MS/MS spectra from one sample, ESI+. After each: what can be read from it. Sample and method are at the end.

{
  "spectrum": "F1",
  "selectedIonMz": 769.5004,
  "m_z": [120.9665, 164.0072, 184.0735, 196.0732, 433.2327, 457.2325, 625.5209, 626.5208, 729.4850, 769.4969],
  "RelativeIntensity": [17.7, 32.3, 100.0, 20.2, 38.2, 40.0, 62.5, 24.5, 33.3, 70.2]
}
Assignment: No confident formula. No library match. Elutes at 9.4 min.

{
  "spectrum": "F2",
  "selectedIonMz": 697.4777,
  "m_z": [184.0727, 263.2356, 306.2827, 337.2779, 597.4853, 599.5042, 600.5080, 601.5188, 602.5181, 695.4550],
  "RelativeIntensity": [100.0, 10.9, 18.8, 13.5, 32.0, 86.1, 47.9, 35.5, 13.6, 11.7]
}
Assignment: No confident formula. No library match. Elutes at 9.5 min.

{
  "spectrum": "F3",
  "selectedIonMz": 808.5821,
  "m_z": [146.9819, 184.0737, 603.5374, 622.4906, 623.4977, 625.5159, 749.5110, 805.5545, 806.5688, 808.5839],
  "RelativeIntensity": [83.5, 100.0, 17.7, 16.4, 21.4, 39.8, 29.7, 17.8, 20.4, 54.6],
  "ann": ["C2H5NaO4P+", "", "C42H69NO+•", "", "", "", "C41H75NaO8P+ loss of C3H9N", "", "", "precursor"]
}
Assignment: Composition C44H84NNaO8P+; not identified further. Likely class: Glycerophospholipids. This scan alone may not settle the call. Elutes at 9.5 min.

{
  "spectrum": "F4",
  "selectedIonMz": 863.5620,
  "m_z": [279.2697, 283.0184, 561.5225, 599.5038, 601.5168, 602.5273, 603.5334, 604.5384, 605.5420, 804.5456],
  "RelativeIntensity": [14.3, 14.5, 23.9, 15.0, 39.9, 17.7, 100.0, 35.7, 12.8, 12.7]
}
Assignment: Best ion formula, uncertain: C45H84O13P+. This ion alone may not settle the call. Elutes at 9.5 min.

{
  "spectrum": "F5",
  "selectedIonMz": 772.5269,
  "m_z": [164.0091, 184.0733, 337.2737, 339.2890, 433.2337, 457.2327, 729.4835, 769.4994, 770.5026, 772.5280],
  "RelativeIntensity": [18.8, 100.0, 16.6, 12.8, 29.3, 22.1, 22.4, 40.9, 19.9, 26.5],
  "ann": ["C2H8NNaO4P+", "", "C21H37O3+", "C21H39O3+", "C19H39NaO7P+", "C21H39NaO7P+", "C41H71NaO7P+ loss of C2H5N", "", "", "precursor"]
}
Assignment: Best ion formula, uncertain: C43H76NNaO7P+. Likely class: Glycerophospholipids. This ion alone may not settle the call. Elutes at 9.5 min.

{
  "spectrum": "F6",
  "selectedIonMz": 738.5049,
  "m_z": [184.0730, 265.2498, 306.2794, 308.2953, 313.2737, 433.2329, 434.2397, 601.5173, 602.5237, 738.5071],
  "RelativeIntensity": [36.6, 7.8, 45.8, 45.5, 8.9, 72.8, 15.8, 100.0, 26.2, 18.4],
  "ann": ["", "C16H34NaO+", "C20H36NO+", "C20H38NO+", "C19H37O3+", "C19H39NaO7P+", "", "C37H70NaO4+", "", "precursor"]
}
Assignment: Best ion formula, uncertain: C39H74NNaO8P+. Likely class: Glycerophospholipids. Elutes at 9.6 min.

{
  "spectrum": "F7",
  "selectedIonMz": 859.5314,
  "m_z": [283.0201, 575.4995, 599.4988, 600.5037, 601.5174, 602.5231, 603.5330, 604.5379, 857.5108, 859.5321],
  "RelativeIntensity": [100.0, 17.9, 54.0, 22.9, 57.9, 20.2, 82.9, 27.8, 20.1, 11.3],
  "ann": ["C6H13NaO9P+", "", "", "", "C37H70NaO4+", "", "C37H72NaO4+", "", "", "precursor"]
}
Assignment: C43H81NaO13P+; most likely C43H81O13P as [M+Na]+. No structure assigned. Likely class: Glycerophospholipids. This scan alone may not settle the call. Elutes at 9.6 min.

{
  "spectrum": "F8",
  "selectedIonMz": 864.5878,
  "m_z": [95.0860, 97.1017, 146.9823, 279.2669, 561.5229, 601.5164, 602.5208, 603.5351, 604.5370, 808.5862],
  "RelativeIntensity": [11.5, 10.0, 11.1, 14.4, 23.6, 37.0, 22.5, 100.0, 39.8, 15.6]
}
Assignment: By mass alone: 97.1017 C7H13+, 95.0860 C7H11+. No confident formula. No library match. Elutes at 9.6 min.

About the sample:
Source given for the study: food metagenome
Mass spectrometer: maXis
Preparation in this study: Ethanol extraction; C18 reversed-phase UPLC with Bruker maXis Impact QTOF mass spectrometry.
Method: C18 RP-UPLC, Bruker maXis Impact QTOF
Material: food
Extract: ethanol
Project: ONR - Human Diet - QTOF
Keywords: food
